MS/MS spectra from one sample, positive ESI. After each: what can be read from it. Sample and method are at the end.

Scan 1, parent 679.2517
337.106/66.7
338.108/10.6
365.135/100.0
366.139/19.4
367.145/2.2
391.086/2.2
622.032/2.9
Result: Formula candidates: C40H39O10+ (94% of fragment height). Observed at 0.1 min.

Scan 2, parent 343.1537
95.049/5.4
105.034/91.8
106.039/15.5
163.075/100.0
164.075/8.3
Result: Tentatively Di(propylene glycol) dibenzoate, CC(COCC(C)OC(=O)c1ccccc1)OC(=O)c1ccccc1 (C20H22O5, [M+H]+). Confidence 0.61. Observed at 0.1 min.
Peak assignments: m/z 163.075 C10H11O2+ | m/z 105.034 C7H5O+ | m/z 95.049 C6H7O+
Possible structures for C20H22O5 [M+H]+ (probability): Di(propylene glycol) dibenzoate, CC(COCC(C)OC(=O)c1ccccc1)OC(=O)c1ccccc1 0.61 | 2-(2-benzoyloxypropoxy)propyl benzoate, CC(COC(=O)c1ccccc1)OCC(C)OC(=O)c1ccccc1 0.11 | 3-(3-benzoyloxypropoxy)propyl benzoate, O=C(OCCCOCCCOC(=O)c1ccccc1)c1ccccc1 0.10 | 2-(1-benzoyloxypropan-2-yloxy)propyl benzoate, CC(COC(=O)c1ccccc1)OC(C)COC(=O)c1ccccc1 0.09 | something else 0.09

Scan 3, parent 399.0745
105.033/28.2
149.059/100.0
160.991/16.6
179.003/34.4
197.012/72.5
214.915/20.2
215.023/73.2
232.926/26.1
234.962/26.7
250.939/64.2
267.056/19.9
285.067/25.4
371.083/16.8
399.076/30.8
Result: Probably not a sample metabolite as such: calcium adduct ion, CaC13H24O9Cl+. Confidence 0.63. Observed at 0.2 min.

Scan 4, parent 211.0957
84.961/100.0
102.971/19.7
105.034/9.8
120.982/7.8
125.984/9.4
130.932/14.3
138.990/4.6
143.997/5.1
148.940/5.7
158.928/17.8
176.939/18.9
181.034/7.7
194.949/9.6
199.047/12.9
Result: Best ion formula, uncertain: C11H15O4+. This scan alone may not settle the call. Some main peaks are unassigned, so the spectrum may be mixed. Observed at 0.2 min.

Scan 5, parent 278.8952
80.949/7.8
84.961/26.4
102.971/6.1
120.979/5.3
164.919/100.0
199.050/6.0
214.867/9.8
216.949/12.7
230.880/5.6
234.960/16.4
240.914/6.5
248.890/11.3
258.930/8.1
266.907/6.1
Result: Reads as inorganic or metal-containing ion. Confidence 0.80. Observed at 0.3 min.

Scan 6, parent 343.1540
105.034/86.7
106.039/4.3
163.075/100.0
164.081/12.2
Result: Tentatively Di(propylene glycol) dibenzoate, CC(COCC(C)OC(=O)c1ccccc1)OC(=O)c1ccccc1 (C20H22O5, [M+H]+). Confidence 0.61. Observed at 0.6 min.
Peak assignments: m/z 163.075 C10H11O2+ | m/z 105.034 C7H5O+
Possible structures for C20H22O5 [M+H]+ (probability): Di(propylene glycol) dibenzoate, CC(COCC(C)OC(=O)c1ccccc1)OC(=O)c1ccccc1 0.61 | 2-(2-benzoyloxypropoxy)propyl benzoate, CC(COC(=O)c1ccccc1)OCC(C)OC(=O)c1ccccc1 0.11 | 3-(3-benzoyloxypropoxy)propyl benzoate, O=C(OCCCOCCCOC(=O)c1ccccc1)c1ccccc1 0.10 | 2-(1-benzoyloxypropan-2-yloxy)propyl benzoate, CC(COC(=O)c1ccccc1)OC(C)COC(=O)c1ccccc1 0.09 | something else 0.09

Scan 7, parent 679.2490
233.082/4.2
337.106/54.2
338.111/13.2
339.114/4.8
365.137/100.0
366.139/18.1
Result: Formula candidates: C29H43O18+ (100% of fragment height). Observed at 0.9 min.

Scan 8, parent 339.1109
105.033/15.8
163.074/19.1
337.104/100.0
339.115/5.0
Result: Tentatively Diethylene glycol dibenzoate, O=C(OCCOCCOC(=O)c1ccccc1)c1ccccc1 (C18H18O5, [M+Na]+). The selected precursor is its M+2 isotope peak. Confidence 0.65. Observed at 1.3 min.

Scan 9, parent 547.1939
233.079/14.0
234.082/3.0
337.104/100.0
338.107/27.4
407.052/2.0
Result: Formula candidates: C26H31N2O11+ (100% of fragment height). Observed at 1.3 min.

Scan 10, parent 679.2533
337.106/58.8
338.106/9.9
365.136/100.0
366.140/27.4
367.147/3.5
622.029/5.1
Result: Formula candidates: C40H39O10+ (92% of fragment height). Observed at 1.4 min.

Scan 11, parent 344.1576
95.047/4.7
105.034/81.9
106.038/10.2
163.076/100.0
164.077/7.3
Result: Tentatively Di(propylene glycol) dibenzoate, CC(COCC(C)OC(=O)c1ccccc1)OC(=O)c1ccccc1 (C20H22O5, [M+H]+). The selected precursor is its M+1 isotope peak. Confidence 0.55. Observed at 1.5 min.

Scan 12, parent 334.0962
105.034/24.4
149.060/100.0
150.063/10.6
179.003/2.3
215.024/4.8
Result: No annotation. Observed at 2.3 min.

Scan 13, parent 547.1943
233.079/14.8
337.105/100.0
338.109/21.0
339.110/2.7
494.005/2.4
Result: Formula candidates: C29H32NaO9+ (93% of fragment height). Observed at 2.4 min.

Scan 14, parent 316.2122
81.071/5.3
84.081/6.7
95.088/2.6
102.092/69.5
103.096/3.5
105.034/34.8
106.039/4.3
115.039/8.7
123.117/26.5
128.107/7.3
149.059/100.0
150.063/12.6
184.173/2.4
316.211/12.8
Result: Ion C16H30NO5+, likely [M+H]+ of C16H29NO5; structure open. Confidence 0.89. Observed at 2.4 min.
Peak assignments: m/z 316.211 C16H30NO5+ (precursor) | m/z 149.059 C9H9O2+ | m/z 128.107 C7H14NO+ | m/z 123.117 C9H15+ | m/z 115.039 C5H7O3+ | m/z 105.034 C7H5O+ | m/z 102.092 C5H12NO+ | m/z 84.081 C5H10N+ | m/z 81.071 C6H9+
Possible structures for C16H29NO5 [M+H]+ (probability): COC(=O)CCC(=O)OCCN1C(C)(C)CC(O)CC1(C)C 0.21 | COC(=O)CCC(=O)OC1CC(C)(C)N(CCO)C(C)(C)C1 (in silico) 0.06 | something else 0.73

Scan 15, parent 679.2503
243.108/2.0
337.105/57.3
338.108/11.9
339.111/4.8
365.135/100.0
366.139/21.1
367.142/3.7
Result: Formula candidates: C29H43O18+ (100% of fragment height). Observed at 2.5 min.

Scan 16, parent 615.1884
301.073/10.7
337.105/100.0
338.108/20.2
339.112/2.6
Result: Formula candidates: C34H31O11+ (100% of fragment height); C27H35O16+ (100% of fragment height). Observed at 2.7 min.

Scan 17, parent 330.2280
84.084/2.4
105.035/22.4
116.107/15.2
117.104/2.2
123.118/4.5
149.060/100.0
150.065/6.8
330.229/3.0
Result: Best ion formula, uncertain: C17H32NO5+. The call may need more than this one scan. Confidence 0.67. Observed at 2.9 min.
Peak assignments: m/z 330.229 C17H32NO5+ (precursor) | m/z 149.060 C9H9O2+ | m/z 123.118 C9H15+ | m/z 105.035 C7H5O+

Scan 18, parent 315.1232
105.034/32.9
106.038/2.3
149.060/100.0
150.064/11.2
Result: Tentatively Diethylene glycol dibenzoate, O=C(OCCOCCOC(=O)c1ccccc1)c1ccccc1 (C18H18O5, [M+H]+). Confidence 0.56. Observed at 3.2 min.
Peak assignments: m/z 149.060 C9H9O2+ | m/z 105.034 C7H5O+
Possible structures for C18H18O5 [M+H]+ (probability): Diethylene glycol dibenzoate, O=C(OCCOCCOC(=O)c1ccccc1)c1ccccc1 0.56 | something else 0.44

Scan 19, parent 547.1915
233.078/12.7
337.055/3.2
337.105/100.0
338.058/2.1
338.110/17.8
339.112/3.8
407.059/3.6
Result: Formula candidates: C26H31N2O11+ (100% of fragment height). Observed at 3.3 min.

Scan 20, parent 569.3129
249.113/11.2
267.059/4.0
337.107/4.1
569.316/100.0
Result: Likely dodecaethylene glycol, OCCOCCOCCOCCOCCOCCOCCOCCOCCOCCOCCOCCO (C24H50O13, [M+Na]+). Another ion of the same compound would help confirm this. Confidence 0.73. Observed at 3.3 min.

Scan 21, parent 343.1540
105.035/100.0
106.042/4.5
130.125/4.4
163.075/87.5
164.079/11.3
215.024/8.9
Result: Tentatively Di(propylene glycol) dibenzoate, CC(COCC(C)OC(=O)c1ccccc1)OC(=O)c1ccccc1 (C20H22O5, [M+H]+). Confidence 0.60. Observed at 3.4 min.
Peak assignments: m/z 163.075 C10H11O2+ | m/z 105.035 C7H5O+
Possible structures for C20H22O5 [M+H]+ (probability): Di(propylene glycol) dibenzoate, CC(COCC(C)OC(=O)c1ccccc1)OC(=O)c1ccccc1 0.60 | 2-(2-benzoyloxypropoxy)propyl benzoate, CC(COC(=O)c1ccccc1)OCC(C)OC(=O)c1ccccc1 0.11 | 3-(3-benzoyloxypropoxy)propyl benzoate, O=C(OCCCOCCCOC(=O)c1ccccc1)c1ccccc1 0.10 | 2-(1-benzoyloxypropan-2-yloxy)propyl benzoate, CC(COC(=O)c1ccccc1)OC(C)COC(=O)c1ccccc1 0.09 | something else 0.10

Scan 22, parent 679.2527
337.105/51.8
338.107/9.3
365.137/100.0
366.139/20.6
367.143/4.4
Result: Best ion formula, uncertain: C38H40NaO10+. Another ion of the same compound would help confirm this. Confidence 0.88. Observed at 3.6 min.

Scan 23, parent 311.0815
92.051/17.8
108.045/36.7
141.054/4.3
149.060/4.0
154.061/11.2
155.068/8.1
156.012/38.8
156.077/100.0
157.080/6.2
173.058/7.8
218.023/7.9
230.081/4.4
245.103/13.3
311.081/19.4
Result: Likely Sulfadimethoxine, COc1cc(NS(=O)(=O)c2ccc(N)cc2)nc(OC)n1 (C12H14N4O4S, [M+H]+). Confidence 0.79. Observed at 3.9 min.
Peak assignments: m/z 311.081 C12H15N4O4S+ (precursor) | m/z 245.103 C12H13N4O2+ | m/z 218.023 C6H8N3O4S+ (*S(=O)(=O)Nc1cc(OC)nc(OC)n1) | m/z 156.077 C6H10N3O2+ (*Nc1cc(OC)nc(OC)n1) | m/z 156.012 C6H6NO2S+ (*S(=O)(=O)c1ccc(N)cc1) | m/z 154.061 C6H8N3O2+ (*Nc1cc(OC)nc(OC)n1) | m/z 108.045 C6H6NO+ | m/z 92.051 C6H6N+ (*c1ccc(N)cc1)
Possible structures for C12H14N4O4S [M+H]+ (probability): Sulfadimethoxine, COc1cc(NS(=O)(=O)c2ccc(N)cc2)nc(OC)n1 0.79 | sulphamoprine, COc1cc(OC)nc(NS(=O)(=O)c2ccc(N)cc2)n1 0.09 | Sulfadoxine, COc1ncnc(NS(=O)(=O)c2ccc(N)cc2)c1OC 0.05 | something else 0.07

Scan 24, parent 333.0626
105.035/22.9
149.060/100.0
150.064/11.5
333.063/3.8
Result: Likely Sulfadimethoxine, COc1cc(NS(=O)(=O)c2ccc(N)cc2)nc(OC)n1 (C12H14N4O4S, [M+Na]+). Another ion of the same compound would help confirm this. Confidence 0.74. Observed at 3.9 min.
Peak assignments: m/z 333.063 C12H14N4NaO4S+ (precursor) | m/z 149.060 C9H9O2+ | m/z 105.035 C7H5O+

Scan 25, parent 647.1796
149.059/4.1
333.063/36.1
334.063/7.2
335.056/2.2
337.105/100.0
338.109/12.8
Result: Formula candidates: C27H35O18+ (100% of fragment height). Observed at 3.9 min.

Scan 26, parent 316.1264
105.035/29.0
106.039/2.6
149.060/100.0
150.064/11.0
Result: Likely Diethylene glycol dibenzoate, O=C(OCCOCCOC(=O)c1ccccc1)c1ccccc1 (C18H18O5, [M+H]+). The selected precursor is its M+1 isotope peak. Confidence 0.78. Observed at 4.0 min.

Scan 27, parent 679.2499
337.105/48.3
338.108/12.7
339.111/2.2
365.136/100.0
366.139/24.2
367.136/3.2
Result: Formula candidates: C29H43O18+ (100% of fragment height). Observed at 4.1 min.

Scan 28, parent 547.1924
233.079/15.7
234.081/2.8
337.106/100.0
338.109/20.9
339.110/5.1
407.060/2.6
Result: Formula candidates: C26H31N2O11+ (100% of fragment height). Observed at 4.5 min.

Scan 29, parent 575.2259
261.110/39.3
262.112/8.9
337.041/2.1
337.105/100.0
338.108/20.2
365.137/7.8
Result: Best ion formula, uncertain: C31H36NaO9+. Confidence 0.60. Observed at 4.5 min.

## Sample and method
Acquired on: maXis
Sample: method: C18 RP-UPLC maXis Impact positive mode; run type: blank
